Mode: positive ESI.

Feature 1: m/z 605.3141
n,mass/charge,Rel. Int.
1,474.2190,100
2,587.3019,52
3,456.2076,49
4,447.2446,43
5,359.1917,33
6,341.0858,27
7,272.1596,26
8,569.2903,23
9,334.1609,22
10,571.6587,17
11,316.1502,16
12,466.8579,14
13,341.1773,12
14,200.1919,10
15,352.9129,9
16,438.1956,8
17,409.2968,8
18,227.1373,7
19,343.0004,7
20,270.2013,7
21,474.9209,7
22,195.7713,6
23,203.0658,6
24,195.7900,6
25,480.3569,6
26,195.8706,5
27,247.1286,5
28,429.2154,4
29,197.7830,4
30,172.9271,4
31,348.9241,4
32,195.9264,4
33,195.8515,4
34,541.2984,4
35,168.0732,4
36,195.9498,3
Losses from the precursor: H2O to 587.3019. Retention 331 s.

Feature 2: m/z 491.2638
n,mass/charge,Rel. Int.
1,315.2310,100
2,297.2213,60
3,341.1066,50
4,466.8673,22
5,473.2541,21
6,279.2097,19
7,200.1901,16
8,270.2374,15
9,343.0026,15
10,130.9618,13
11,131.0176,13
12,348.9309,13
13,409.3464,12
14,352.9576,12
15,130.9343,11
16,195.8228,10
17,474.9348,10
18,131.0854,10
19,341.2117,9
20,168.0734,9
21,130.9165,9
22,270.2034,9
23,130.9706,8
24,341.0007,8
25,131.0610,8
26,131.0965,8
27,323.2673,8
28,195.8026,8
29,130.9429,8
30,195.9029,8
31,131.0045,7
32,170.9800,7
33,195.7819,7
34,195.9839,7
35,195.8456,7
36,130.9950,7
Tentative composition C27H39O8+. Retention 391 s.

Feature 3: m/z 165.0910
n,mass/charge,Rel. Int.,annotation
1,123.0439,100,C7H7O2+ (C3H6 lost)
2,119.0852,78,C9H11+ (CH2O2 lost)
3,147.0801,74,C10H11O+ (H2O lost)
4,123.0801,27,C8H11O+ (C2H2O lost)
5,121.1009,23,C9H13+ (CO2 lost)
6,54.8945,20,
7,147.0444,16,
8,54.9066,15,
9,54.8915,14,
10,130.9959,14,
11,79.0539,14,C6H7+ (C4H6O2 lost)
12,93.0696,13,C7H9+ (C3H4O2 lost)
13,137.0960,12,C9H13O+ (CO lost)
14,93.8707,12,
15,54.9185,12,
16,54.8995,12,
17,54.9115,12,
18,130.9509,12,
19,131.0281,11,
20,54.9156,11,
21,131.0452,11,
22,70.9212,11,
23,54.9038,10,
24,91.0536,10,C7H7+ (C3H6O2 lost)
25,54.9351,10,
26,54.9233,10,
27,120.0847,9,
28,130.9793,9,
29,93.8618,8,
30,54.9514,8,
31,131.1094,8,
32,131.0657,8,
33,54.9217,7,
34,130.9590,7,
35,105.0701,7,C8H9+ (C2H4O2 lost)
36,156.8426,6,
Likely formula C10H12O2 ([M+H]+, ion C10H13O2+). Retention 374 s.

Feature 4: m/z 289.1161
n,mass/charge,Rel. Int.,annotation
1,201.0996,100,C10H14N2NaO+ (C3H4O3 lost)
2,202.0836,35,C10H13NNaO2+ (C3H5NO2 lost)
3,247.1051,29,C11H16N2NaO3+ (C2H2O lost)
4,200.1915,16,
5,271.1068,16,
6,270.2064,14,
7,120.0916,12,
8,195.8772,12,
9,195.7997,10,
10,131.0530,9,
11,93.8770,9,
12,93.8569,9,
13,130.9694,8,
14,195.7748,8,
15,130.9975,8,
16,131.0400,8,
17,130.9477,7,
18,195.9531,7,
19,130.9572,7,
20,172.9308,7,
21,94.8873,7,
22,131.0047,6,
23,93.9294,6,
24,168.0669,6,
25,93.8863,6,
26,93.9031,6,
27,131.0956,6,
28,142.9189,6,
29,193.9883,6,
30,131.1326,5,
31,93.9378,5,
32,195.8365,5,
33,131.0770,5,
34,156.8549,5,
35,192.8021,5,
36,80.0895,5,
Tentative composition C13H18N2NaO4+. This scan alone may not settle the call. Retention 368 s.

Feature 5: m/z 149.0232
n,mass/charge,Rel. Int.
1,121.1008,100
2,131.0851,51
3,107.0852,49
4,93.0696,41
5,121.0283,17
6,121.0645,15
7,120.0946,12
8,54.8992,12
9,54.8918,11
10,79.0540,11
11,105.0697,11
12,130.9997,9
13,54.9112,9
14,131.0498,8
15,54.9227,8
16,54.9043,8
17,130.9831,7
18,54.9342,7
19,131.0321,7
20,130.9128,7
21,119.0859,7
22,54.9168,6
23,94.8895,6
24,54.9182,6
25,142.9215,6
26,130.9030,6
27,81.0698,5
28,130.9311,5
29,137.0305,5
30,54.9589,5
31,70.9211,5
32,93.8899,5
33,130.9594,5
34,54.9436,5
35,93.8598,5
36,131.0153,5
Tentative composition C8H5O3+. This scan alone may not settle the call. Much of the strong signal is not assigned to this ion. Retention 405 s.

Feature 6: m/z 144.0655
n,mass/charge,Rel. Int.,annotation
1,84.0440,100,C4H6NO+ (C2H4O2 lost)
2,116.0703,45,C5H10NO2+ (CO lost)
3,54.8942,21,
4,54.9058,19,
5,131.0357,15,
6,54.9175,14,
7,130.9801,13,
8,54.9022,12,
9,93.8706,11,
10,130.9545,11,
11,54.9294,10,
12,93.8591,10,
13,54.9411,10,
14,93.8648,9,
15,54.9001,9,
16,130.9370,9,
17,54.9533,9,
18,131.0132,9,
19,54.9090,9,
20,130.9612,8,
21,131.0818,8,
22,54.9116,8,
23,70.9211,8,
24,54.9258,8,
25,93.9262,7,
26,94.8910,6,
27,54.9204,6,
28,93.8968,6,
29,93.8908,6,
30,94.9538,6,
31,76.0616,6,
32,97.0786,5,
33,54.9220,5,
34,62.8860,5,
35,87.9545,5,
36,54.9240,5,
Tentatively Methyl L-pyroglutamate, COC(=O)C1CCC(O)=N1 or a related isomer (C6H9NO3, [M+H]+). Retention 348 s.
Candidates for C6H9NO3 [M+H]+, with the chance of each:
- Methyl L-pyroglutamate, COC(=O)C1CCC(O)=N1 (43%)
- something else (57%)

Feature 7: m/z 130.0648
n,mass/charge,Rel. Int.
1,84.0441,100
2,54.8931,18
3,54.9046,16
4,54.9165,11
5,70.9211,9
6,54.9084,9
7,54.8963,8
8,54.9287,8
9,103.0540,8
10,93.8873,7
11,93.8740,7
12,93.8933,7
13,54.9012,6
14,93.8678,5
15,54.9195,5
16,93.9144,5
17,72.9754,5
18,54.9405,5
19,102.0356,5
Tentative composition C9H8N+. Possibly formed in the source. Much of the strong signal is not assigned to this ion. Retention 336 s.

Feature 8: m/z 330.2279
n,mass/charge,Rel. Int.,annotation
1,123.1164,100,C9H15+
2,271.1539,20,C14H23O5+ (C3H9N lost)
3,169.1221,15,C10H17O2+
4,151.1120,13,C10H15O+
5,200.1924,10,
6,270.1919,9,
7,131.0521,7,
8,120.0864,7,
9,195.9153,7,
10,195.8356,6,
11,195.8149,6,
12,81.0697,6,C6H9+
13,131.0224,6,
14,131.0157,5,
15,93.9201,5,
16,195.8929,5,
17,131.0337,5,
18,93.8952,5,
19,93.8851,5,
20,93.8625,5,
21,93.9383,5,
22,94.8831,5,
23,131.0947,5,
24,93.8914,4,
25,93.8797,4,
26,131.0837,4,
27,131.1373,4,
28,187.1344,4,
29,93.9641,4,
30,131.0658,4,
31,131.1493,4,
32,195.8564,4,
33,299.0177,4,
34,323.6912,3,
35,131.1044,3,
36,281.8771,3,
Composition C17H32NO5+; not identified further. This scan alone may not settle the call. Retention 353 s.

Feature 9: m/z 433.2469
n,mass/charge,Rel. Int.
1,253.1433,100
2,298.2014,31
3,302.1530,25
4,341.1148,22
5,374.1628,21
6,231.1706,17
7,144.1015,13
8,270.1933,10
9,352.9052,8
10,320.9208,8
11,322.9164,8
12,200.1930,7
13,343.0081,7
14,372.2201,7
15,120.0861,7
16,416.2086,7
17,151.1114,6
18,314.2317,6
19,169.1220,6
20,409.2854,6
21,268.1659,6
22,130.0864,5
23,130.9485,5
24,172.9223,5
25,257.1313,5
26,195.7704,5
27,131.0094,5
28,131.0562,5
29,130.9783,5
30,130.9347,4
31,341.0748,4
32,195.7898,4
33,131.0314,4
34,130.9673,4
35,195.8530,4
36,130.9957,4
Not annotated. Retention 342 s.

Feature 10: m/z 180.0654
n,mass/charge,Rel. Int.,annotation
1,105.0331,100,C7H5O+ (C2H5NO2 lost)
2,162.0547,22,C9H8NO2+ (H2O lost)
3,54.8918,13,
4,54.8985,12,
5,54.9163,10,
6,54.9040,10,
7,54.9232,9,
8,54.9281,9,
9,54.9113,9,
10,54.9085,9,
11,54.8945,8,
12,54.9350,8,
13,93.8560,8,
14,54.9024,8,
15,131.0727,8,
16,54.9312,8,
17,54.9195,7,
18,93.8718,7,
19,54.9398,7,
20,93.8933,7,
21,131.0380,7,
22,168.0767,7,
23,131.0497,6,
24,130.9968,6,
25,93.8810,6,
26,131.0990,6,
27,93.9194,6,
28,131.0074,6,
29,93.9068,5,
30,54.9057,5,
31,93.9466,5,
32,93.9326,5,
33,93.9280,5,
34,54.9514,4,
35,59.0193,4,
36,54.9559,4,
[M+H]+ of C9H9NO3; probably Hippuric acid, O=C(O)CNC(=O)c1ccccc1 or a near isomer. Likely class: Benzene and substituted derivatives. Retention 359 s.
Candidates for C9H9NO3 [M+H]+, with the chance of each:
- Hippuric acid, O=C(O)CNC(=O)c1ccccc1 (35%)
- something else (65%)

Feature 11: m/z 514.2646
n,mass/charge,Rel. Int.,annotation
1,285.1853,100,C19H25O2+
2,341.1217,37,C16H21O8+
3,303.1955,29,C19H27O3+
4,466.8603,19,
5,320.2212,14,C19H30NO3+
6,200.1914,14,
7,343.0020,14,
8,352.9492,12,
9,131.0013,12,
10,130.9577,11,
11,270.2254,11,
12,131.0352,10,
13,195.8712,10,
14,195.7898,10,
15,474.9419,10,
16,239.1787,10,C18H23+
17,409.3345,10,
18,131.1053,7,
19,283.8778,7,
20,307.2016,7,
21,461.2150,7,C25H33O8+ (2 H2O + NH3 lost)
22,348.9330,7,
23,480.3953,7,
24,131.0191,6,
25,131.0587,6,
26,170.9798,6,
27,168.0728,6,
28,338.2292,6,
29,479.2320,6,
30,142.9301,6,
31,195.9014,6,
32,168.1004,6,
33,392.3739,6,
34,195.8182,5,
35,195.7646,5,
36,131.1143,5,
Likely formula C25H36O10 ([M+NH4]+, ion C25H40NO10+). Retention 346 s.

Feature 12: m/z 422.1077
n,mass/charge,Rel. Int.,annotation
1,405.0813,100,C19H17O10+ (NH3 lost)
2,229.0488,46,C13H9O4+
3,341.0448,19,
4,195.7857,7,
5,342.9992,6,
6,200.1913,6,
7,130.9359,5,
8,195.8666,5,
9,131.0250,5,
10,131.0023,5,
11,131.0526,5,
12,246.1130,4,
13,353.2098,4,
14,195.7647,4,
15,130.9252,4,
16,341.1523,3,
17,130.9494,3,
18,348.9408,3,
19,130.9792,3,
20,353.1395,3,
21,131.0965,3,
22,280.2966,3,
23,279.2932,3,
24,381.9305,2,
25,127.0336,2,
26,143.0916,2,
27,281.2761,2,
28,281.7661,2,
29,142.9879,2,
30,173.0625,2,
Tentative composition C19H20NO10+. Retention 333 s.

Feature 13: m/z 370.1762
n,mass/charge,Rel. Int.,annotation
1,342.1808,100,C19H24N3O3+ (CO lost)
2,341.1290,15,
3,197.1281,13,C10H17N2O2+
4,209.1278,11,C11H17N2O2+
5,270.2057,6,
6,93.8968,6,
7,200.1921,5,
8,343.0026,5,
9,148.1119,5,C10H14N+
10,195.8216,5,
11,131.0179,5,
12,352.9194,5,
13,120.0918,5,
14,93.8703,5,
15,130.9991,4,
16,341.0789,4,
17,341.1769,4,
18,195.9004,4,
19,168.0717,4,
20,165.1378,4,
21,195.8694,4,
22,142.9198,3,
23,195.8472,3,
24,93.9235,3,
25,131.0599,3,
26,195.9277,3,
27,93.9175,3,
28,131.1080,3,
29,93.9486,3,
30,341.2390,3,
31,195.9484,3,
32,130.9867,3,
33,94.8870,3,
34,131.0501,3,
35,93.8857,2,
36,195.7812,2,
Tentative composition C20H24N3O4+. Retention 365 s.

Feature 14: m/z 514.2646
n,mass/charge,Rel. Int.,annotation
1,303.1953,100,C19H27O3+
2,321.2056,42,C19H29O4+
3,257.1898,25,C18H25O+
4,285.1852,20,C19H25O2+
5,341.1360,19,
6,479.2267,18,C25H35O9+ (H2O + NH3 lost)
7,466.8591,11,
8,342.9983,7,
9,195.7747,7,
10,461.2197,6,
11,200.1927,6,
12,497.2359,6,C25H37O10+ (NH3 lost)
13,270.2182,6,
14,130.9489,5,
15,338.2295,5,
16,130.9909,5,
17,195.8544,5,
18,130.9599,4,
19,474.9418,4,
20,239.1803,4,
21,352.9399,4,
22,195.8730,4,
23,480.3759,4,
24,131.0237,4,
25,341.2408,4,
26,131.0379,4,
27,323.3427,4,
28,348.9365,3,
29,195.9320,3,
30,341.0291,3,
31,131.1026,3,
32,409.3273,3,
33,131.0464,3,
34,341.0848,3,
35,131.0587,3,
36,172.9424,3,
Likely formula C25H36O10 ([M+NH4]+, ion C25H40NO10+). Retention 386 s.

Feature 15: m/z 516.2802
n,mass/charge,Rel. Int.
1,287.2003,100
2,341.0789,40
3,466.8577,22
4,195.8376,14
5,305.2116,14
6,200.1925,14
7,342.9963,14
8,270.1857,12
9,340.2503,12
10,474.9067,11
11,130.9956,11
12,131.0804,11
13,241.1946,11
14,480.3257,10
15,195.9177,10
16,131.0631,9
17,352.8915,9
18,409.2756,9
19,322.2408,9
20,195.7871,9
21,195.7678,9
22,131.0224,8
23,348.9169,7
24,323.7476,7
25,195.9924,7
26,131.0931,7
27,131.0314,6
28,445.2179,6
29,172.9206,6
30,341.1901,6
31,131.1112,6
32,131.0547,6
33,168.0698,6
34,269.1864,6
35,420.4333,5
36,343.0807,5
Tentative composition C25H42NO10+. Much of the strong signal is not assigned to this ion. Retention 355 s.

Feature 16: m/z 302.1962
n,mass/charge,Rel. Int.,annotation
1,159.1013,100,C8H15O3+
2,243.1227,81,C12H19O5+ (C3H9N lost)
3,99.0801,57,C6H11O+
4,284.0683,36,
5,141.0906,28,C8H13O2+
6,144.1015,28,C7H14NO2+
7,270.1988,14,
8,200.1933,13,
9,131.0233,12,
10,195.8341,10,
11,195.7905,10,
12,120.0891,10,
13,131.0778,9,
14,195.7710,9,
15,94.8852,9,
16,93.9148,9,
17,131.0004,9,
18,71.0853,8,C5H11+
19,70.9208,8,
20,130.9919,8,
21,93.8662,8,
22,131.0313,8,
23,93.8967,8,
24,195.9137,8,
25,172.9276,8,
26,142.9160,8,
27,195.8083,7,
28,93.8883,7,
29,93.8736,7,
30,195.9967,7,
31,130.9776,6,
32,195.8713,6,
33,131.0408,6,
34,131.0878,6,
35,93.9224,6,
36,87.9907,6,
Tentatively the lipid CAR 8:1;O (C15H27NO5, [M+H]+). Retention 361 s.

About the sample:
Sample origin: Homo sapiens
MS platform: LTQ Orbitrap
Study design: Postprandial urine metabolomics in a randomized, single-blinded, two-arm trial of bilberry (Vaccinium myrtillus) and blueberry (Vaccinium corymbosum) supplements. Urine was collected at baseline and several times after intake to follow metabolite kinetics. The data were used to test feature-based molecular networking with nutrition-specific spectral libraries.
Time: 48 h
Treatment: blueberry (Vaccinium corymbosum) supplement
Material: urine
Method: positive ionization, DDA, LTQ Orbitrap
Project: FBMN Bilberry Blueberry Intervention Human Trial Urine
